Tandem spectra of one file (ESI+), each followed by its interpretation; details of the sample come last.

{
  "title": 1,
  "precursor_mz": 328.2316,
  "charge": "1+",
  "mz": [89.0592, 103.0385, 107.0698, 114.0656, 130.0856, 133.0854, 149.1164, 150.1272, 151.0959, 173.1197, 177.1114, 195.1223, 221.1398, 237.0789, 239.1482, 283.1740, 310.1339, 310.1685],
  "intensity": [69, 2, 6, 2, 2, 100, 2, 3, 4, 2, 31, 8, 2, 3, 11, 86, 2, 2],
  "label": ["C4H9O2+", "", "C4H11O3+", "", "", "C6H13O3+", "", "", "C6H15O4+", "", "C8H17O4+", "C8H19O5+", "", "", "C10H23O6+ (C4H11NO lost)", "C12H27O7+ (C2H7N lost)", "", ""]
}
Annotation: Likely formula C14H30O7 ([M+NH4]+, ion C14H34NO7+). Retention 159 s.
Structure candidates for C14H30O7 [M+NH4]+, most likely first: CCOCCOCCOCCOCCOCCOCCO 0.61; other 0.39

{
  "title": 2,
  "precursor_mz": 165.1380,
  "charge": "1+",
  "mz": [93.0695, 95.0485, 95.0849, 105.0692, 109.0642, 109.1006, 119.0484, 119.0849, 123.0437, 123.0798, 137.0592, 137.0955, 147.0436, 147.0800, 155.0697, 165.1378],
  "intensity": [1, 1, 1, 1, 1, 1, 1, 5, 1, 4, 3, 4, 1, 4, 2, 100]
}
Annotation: Fragments with one fitting formula: 119.0849 C9H11+, 109.1006 C8H13+, 105.0692 C8H9+, 95.0849 C7H11+, 93.0695 C7H9+. No confident formula. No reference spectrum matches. Retention 162 s.

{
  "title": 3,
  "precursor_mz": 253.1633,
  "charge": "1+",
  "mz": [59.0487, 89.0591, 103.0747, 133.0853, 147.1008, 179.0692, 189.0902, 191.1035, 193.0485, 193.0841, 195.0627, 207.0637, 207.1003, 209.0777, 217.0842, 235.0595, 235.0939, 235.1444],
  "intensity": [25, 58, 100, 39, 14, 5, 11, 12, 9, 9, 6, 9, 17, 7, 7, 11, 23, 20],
  "label": ["C3H7O+", "C4H9O2+", "C5H11O2+", "C6H13O3+", "C7H15O3+", "", "", "", "", "", "", "", "", "", "", "", "", ""]
}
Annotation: Likely 2,5,8,11,14-Pentaoxahexadecan-16-ol, COCCOCCOCCOCCOCCO (C11H24O6, [M+H]+). A better scan would help confirm this. Retention 180 s.
Structure candidates for C11H24O6 [M+H]+, most likely first: 2,5,8,11,14-Pentaoxahexadecan-16-ol, COCCOCCOCCOCCOCCO 0.86; other 0.14

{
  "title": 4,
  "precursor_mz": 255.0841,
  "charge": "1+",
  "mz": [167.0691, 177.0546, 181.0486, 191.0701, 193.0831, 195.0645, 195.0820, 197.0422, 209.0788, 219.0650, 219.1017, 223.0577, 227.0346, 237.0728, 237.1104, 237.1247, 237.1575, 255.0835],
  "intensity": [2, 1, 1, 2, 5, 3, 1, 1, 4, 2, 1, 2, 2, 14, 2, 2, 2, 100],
  "label": ["C9H11O3+ (CH5NaO3 lost)", "C10H9O3+ (H7NaO3 lost)", "C9H9O4+ (CH7NaO2 lost)", "", "C9H14NaO3+ (CH2O3 lost)", "C10H11O4+ (H5NaO2 lost)", "", "", "", "", "", "", "", "C10H14NaO5+ (H2O lost)", "", "", "", "C10H16NaO6+ precursor"]
}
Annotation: Best ion formula, uncertain: C10H16NaO6+. Retention 163 s.

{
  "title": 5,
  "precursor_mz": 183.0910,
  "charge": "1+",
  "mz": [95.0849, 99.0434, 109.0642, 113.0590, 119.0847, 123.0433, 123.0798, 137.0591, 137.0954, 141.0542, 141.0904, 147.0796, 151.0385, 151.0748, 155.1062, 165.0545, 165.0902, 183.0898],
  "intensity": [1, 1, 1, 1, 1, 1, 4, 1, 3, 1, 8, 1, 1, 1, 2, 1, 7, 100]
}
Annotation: Fragments with one fitting formula: 119.0847 C9H11+, 95.0849 C7H11+. No confident formula. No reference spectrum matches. Retention 219 s.

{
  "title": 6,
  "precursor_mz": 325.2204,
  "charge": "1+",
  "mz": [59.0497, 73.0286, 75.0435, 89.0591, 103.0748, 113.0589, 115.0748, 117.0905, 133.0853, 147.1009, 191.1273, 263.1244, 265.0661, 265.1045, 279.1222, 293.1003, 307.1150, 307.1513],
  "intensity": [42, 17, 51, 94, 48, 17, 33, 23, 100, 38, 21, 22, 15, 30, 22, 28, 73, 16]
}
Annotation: Fragments with one fitting formula: 147.1009 C7H15O3+, 133.0853 C6H13O3+, 117.0905 C6H13O2+, 115.0748 C6H11O2+, 113.0589 C6H9O2+, 103.0748 C5H11O2+, 89.0591 C4H9O2+, 75.0435 C3H7O2+. No confident formula. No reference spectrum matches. Retention 242 s.

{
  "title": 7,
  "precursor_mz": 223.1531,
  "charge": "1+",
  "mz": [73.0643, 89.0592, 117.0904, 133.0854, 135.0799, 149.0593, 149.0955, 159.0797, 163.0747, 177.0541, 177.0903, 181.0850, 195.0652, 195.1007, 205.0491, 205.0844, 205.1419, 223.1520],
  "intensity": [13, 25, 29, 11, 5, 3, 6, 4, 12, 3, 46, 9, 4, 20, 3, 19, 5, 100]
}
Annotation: Composition C10H23O5+; not identified further. Retention 194 s.

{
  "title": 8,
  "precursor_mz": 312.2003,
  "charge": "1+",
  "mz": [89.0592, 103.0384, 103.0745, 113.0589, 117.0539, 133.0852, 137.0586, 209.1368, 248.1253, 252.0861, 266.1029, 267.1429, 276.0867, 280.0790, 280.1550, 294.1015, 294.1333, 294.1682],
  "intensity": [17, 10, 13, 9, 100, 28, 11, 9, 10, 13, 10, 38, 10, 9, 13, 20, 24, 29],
  "label": ["C4H9O2+", "C4H7O3+", "C5H11O2+", "C6H9O2+", "C5H9O3+", "C6H13O3+", "C8H9O2+", "C9H21O5+", "", "", "", "C11H23O7+ (C2H7N lost)", "", "", "", "", "", ""]
}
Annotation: Likely formula C13H26O7 ([M+NH4]+, ion C13H30NO7+). A better scan would help confirm this. Retention 182 s.
Structure candidates for C13H26O7 [M+NH4]+, most likely first: CCOCCOCCOCCOCCOCC(=O)OC 0.10; other 0.90

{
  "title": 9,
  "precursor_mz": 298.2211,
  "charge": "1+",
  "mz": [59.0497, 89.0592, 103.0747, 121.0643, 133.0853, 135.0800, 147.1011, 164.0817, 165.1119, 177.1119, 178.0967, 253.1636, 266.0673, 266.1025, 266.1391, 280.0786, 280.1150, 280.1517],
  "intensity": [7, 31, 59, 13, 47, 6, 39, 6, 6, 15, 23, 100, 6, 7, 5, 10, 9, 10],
  "label": ["C3H7O+", "C4H9O2+", "C5H11O2+", "C8H9O+", "C6H13O3+", "C9H11O+", "C7H15O3+", "", "C7H17O4+", "", "", "C11H25O6+ (C2H7N lost)", "", "", "", "", "", ""]
}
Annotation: Likely formula C13H28O6 ([M+NH4]+, ion C13H32NO6+). Class: Organooxygen compounds. Retention 174 s.

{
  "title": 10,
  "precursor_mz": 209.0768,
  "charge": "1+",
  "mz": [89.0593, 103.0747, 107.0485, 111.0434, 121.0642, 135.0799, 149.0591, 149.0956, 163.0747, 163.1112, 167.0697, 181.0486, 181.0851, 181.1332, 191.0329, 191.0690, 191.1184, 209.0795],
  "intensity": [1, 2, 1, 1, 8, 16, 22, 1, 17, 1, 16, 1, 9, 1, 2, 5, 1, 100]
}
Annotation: Fragments with one fitting formula: 103.0747 C5H11O2+. No confident formula. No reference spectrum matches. Retention 166 s.

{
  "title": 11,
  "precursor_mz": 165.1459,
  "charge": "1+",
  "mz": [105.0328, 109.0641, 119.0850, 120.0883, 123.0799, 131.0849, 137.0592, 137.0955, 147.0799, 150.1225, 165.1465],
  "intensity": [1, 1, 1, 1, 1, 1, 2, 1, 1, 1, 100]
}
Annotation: Best ion formula, uncertain: C11H18N+. The selected precursor is its M+1 isotope peak. Retention 178 s.

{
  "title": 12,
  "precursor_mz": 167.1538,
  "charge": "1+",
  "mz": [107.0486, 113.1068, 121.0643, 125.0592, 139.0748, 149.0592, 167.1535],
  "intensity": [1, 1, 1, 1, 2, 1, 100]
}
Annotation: Best ion formula, uncertain: C10H19N2+. Another ion of the same compound would help confirm this. Retention 189 s.

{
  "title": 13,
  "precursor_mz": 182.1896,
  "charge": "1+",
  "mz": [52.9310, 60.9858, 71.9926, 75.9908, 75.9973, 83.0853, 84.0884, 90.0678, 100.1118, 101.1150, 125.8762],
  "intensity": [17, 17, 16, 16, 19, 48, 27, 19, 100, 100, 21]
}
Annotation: Composition C12H24N+; not identified further. A better scan would help confirm this. Much of the strong signal is not assigned to this ion. Retention 240 s.

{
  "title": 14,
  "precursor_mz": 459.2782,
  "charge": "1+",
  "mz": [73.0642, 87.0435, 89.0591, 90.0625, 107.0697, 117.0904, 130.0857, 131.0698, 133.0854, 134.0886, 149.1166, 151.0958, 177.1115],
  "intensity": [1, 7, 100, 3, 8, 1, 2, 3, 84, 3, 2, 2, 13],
  "label": ["", "C4H7O2+", "C4H9O2+", "", "C4H11O3+", "", "", "", "C6H13O3+", "", "", "", "C8H17O4+"]
}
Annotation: Likely decaethylene glycol, OCCOCCOCCOCCOCCOCCOCCOCCOCCOCCO (C20H42O11, [M+H]+). Retention 219 s.
Structure candidates for C20H42O11 [M+H]+, most likely first: decaethylene glycol, OCCOCCOCCOCCOCCOCCOCCOCCOCCOCCO 0.70; other 0.30

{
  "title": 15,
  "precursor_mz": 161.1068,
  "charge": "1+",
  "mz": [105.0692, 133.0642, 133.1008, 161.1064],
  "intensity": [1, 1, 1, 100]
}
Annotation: Likely formula C10H12N2 ([M+H]+, ion C10H13N2+). Retention 200 s.

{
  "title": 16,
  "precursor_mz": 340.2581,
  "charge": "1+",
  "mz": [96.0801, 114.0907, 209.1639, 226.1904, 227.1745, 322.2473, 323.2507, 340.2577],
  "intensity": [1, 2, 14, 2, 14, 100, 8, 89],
  "label": ["", "", "C12H21N2O+", "", "C12H23N2O2+", "C18H32N3O2+ (H2O lost)", "", "C18H34N3O3+ precursor"]
}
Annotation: Likely O=C1CCCCCNC(=O)CCCCCNC(=O)CCCCCN1 (C18H33N3O3, [M+H]+). Retention 199 s.
Structure candidates for C18H33N3O3 [M+H]+, most likely first: O=C1CCCCCNC(=O)CCCCCNC(=O)CCCCCN1 0.75; other 0.25

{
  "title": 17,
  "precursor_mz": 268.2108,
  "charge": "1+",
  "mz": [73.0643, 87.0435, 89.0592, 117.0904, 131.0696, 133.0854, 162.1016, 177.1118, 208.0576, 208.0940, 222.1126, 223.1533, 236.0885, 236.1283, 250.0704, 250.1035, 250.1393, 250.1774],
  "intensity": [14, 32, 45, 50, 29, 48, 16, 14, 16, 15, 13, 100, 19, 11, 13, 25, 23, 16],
  "label": ["C4H9O+", "C4H7O2+", "C4H9O2+", "C6H13O2+", "C6H11O3+", "C6H13O3+", "", "", "", "", "", "C10H23O5+ (C2H7N lost)", "", "", "", "", "", ""]
}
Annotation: Likely formula C12H26O5 ([M+NH4]+, ion C12H30NO5+). Retention 194 s.
Structure candidates for C12H26O5 [M+NH4]+, most likely first: 3,6,9,12,15-Pentaoxaheptadecane, CCOCCOCCOCCOCCOCC 0.10; other 0.90

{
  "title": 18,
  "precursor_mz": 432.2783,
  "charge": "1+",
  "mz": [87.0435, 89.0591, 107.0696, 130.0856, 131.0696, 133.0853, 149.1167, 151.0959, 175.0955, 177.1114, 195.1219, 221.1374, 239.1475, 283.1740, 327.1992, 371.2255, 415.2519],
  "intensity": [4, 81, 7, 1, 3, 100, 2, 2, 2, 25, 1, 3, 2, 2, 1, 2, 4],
  "label": ["", "C4H9O2+", "C4H11O3+", "", "", "C6H13O3+", "", "", "", "C8H17O4+", "", "", "", "", "", "", "C18H39O10+ (NH3 lost)"]
}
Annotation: Likely Nonaethylene glycol, OCCOCCOCCOCCOCCOCCOCCOCCOCCO (C18H38O10, [M+NH4]+). Retention 202 s.
Structure candidates for C18H38O10 [M+NH4]+, most likely first: Nonaethylene glycol, OCCOCCOCCOCCOCCOCCOCCOCCOCCO 0.88; other 0.12

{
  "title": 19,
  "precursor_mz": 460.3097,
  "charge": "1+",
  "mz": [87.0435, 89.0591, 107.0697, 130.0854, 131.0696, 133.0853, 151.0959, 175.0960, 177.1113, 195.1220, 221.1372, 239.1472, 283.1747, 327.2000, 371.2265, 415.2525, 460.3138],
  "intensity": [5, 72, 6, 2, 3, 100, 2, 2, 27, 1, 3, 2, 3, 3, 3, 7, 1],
  "label": ["C4H7O2+", "C4H9O2+", "C4H11O3+", "", "", "C6H13O3+", "", "", "C8H17O4+", "", "", "", "", "", "", "C18H39O10+ (C2H7N lost)", "C20H46NO10+ precursor"]
}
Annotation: [M+NH4]+ of C20H42O10; best candidate, uncertain: PEG-10EO, CCOCCOCCOCCOCCOCCOCCOCCOCCOCCO. Retention 205 s.
Structure candidates for C20H42O10 [M+NH4]+, most likely first: PEG-10EO, CCOCCOCCOCCOCCOCCOCCOCCOCCOCCO 0.54; other 0.46

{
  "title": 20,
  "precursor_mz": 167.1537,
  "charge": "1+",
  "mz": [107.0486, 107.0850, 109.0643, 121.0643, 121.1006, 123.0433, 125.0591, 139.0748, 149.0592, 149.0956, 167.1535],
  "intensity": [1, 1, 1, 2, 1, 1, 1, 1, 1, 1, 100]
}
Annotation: Best ion formula, uncertain: C10H19N2+. Another ion of the same compound would help confirm this. Retention 213 s.

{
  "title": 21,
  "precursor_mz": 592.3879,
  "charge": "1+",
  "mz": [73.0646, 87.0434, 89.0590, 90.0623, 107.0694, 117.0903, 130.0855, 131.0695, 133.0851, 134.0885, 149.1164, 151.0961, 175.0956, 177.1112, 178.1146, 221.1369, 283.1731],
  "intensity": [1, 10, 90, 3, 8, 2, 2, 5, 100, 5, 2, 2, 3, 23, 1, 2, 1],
  "label": ["", "C4H7O2+", "C4H9O2+", "", "C4H11O3+", "", "", "C6H11O3+", "C6H13O3+", "", "", "", "", "C8H17O4+", "", "", ""]
}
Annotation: Likely formula C26H54O13 ([M+NH4]+, ion C26H58NO13+). Retention 240 s.
Structure candidates for C26H54O13 [M+NH4]+, most likely first: CCOCCOCCOCCOCCOCCOCCOCCOCCOCCOCCOCCOCCO 0.43; OCCOCCOCCOCCOCCOCCCCOCCOCCOCCOCCOCCOCCO 0.05; other 0.52

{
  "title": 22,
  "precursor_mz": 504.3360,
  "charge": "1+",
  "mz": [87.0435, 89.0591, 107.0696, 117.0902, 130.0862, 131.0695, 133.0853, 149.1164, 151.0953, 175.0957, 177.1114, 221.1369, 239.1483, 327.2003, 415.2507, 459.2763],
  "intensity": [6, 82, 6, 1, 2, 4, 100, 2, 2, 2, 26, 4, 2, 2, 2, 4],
  "label": ["C4H7O2+", "C4H9O2+", "C4H11O3+", "", "", "", "C6H13O3+", "", "", "", "C8H17O4+", "", "", "", "", ""]
}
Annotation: [M+NH4]+ of C22H46O11; best candidate, uncertain: CCOCCOCCOCCOCCOCCOCCOCCOCCOCCOCCO. Retention 217 s.
Structure candidates for C22H46O11 [M+NH4]+, most likely first: CCOCCOCCOCCOCCOCCOCCOCCOCCOCCOCCO 0.64; OCCOCCOCCOCCOCCCCOCCOCCOCCOCCOCCO 0.03; other 0.33

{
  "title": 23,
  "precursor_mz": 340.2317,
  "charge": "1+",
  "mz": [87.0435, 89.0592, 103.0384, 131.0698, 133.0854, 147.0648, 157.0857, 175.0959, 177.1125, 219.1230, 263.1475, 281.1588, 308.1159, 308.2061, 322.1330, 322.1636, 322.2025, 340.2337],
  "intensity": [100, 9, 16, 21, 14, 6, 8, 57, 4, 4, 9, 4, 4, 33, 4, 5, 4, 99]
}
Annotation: Losses from the precursor: CH4O to 308.2061. Formula candidates: C15H34NO7+ (score 0.72, explains 73%). If C15H34NO7+: peaks explained: 308.2061 C14H30NO6+, 281.1588 C12H25O7+, 263.1475 C12H23O6+, 175.0959 C8H15O4+, 157.0857 C8H13O3+, 147.0648 C6H11O4+, 133.0854 C6H13O3+, 131.0698 C6H11O3+, 103.0384 C4H7O3+, 89.0592 C4H9O2+, 87.0435 C4H7O2+. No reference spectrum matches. Retention 215 s.

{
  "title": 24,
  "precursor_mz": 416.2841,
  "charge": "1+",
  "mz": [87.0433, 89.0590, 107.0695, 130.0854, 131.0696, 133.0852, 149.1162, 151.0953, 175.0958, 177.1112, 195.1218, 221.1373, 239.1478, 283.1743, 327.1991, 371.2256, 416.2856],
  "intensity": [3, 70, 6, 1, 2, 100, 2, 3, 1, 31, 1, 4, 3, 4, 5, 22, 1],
  "label": ["", "C4H9O2+", "C4H11O3+", "", "", "C6H13O3+", "", "", "", "C8H17O4+", "", "", "", "C12H27O7+", "C14H31O8+ (C4H11NO lost)", "C16H35O9+ (C2H7N lost)", "C18H42NO9+ precursor"]
}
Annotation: Likely formula C18H38O9 ([M+NH4]+, ion C18H42NO9+). Retention 189 s.
Structure candidates for C18H38O9 [M+NH4]+, most likely first: 3,6,9,12,15,18,21,24-octaoxahexacosan-1-ol, CCOCCOCCOCCOCCOCCOCCOCCOCCO 0.41; other 0.59

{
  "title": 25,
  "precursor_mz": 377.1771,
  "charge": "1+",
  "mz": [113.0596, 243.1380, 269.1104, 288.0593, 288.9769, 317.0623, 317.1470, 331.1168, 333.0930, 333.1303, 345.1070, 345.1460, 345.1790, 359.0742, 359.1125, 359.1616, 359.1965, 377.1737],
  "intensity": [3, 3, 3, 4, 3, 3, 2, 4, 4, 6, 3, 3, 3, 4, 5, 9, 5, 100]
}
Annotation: Composition C15H30NaO9+; not identified further. Another ion of the same compound would help confirm this. Retention 222 s.

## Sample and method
Source given for the study: environmental samples
Instrument: LTQ Orbitrap Elite
Setting: coastal air
Site: Border Field
Method: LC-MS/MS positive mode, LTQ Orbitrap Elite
Latitude and longitude as deposited: 32.54 N, 117.12 W
Material: aerosol
Title: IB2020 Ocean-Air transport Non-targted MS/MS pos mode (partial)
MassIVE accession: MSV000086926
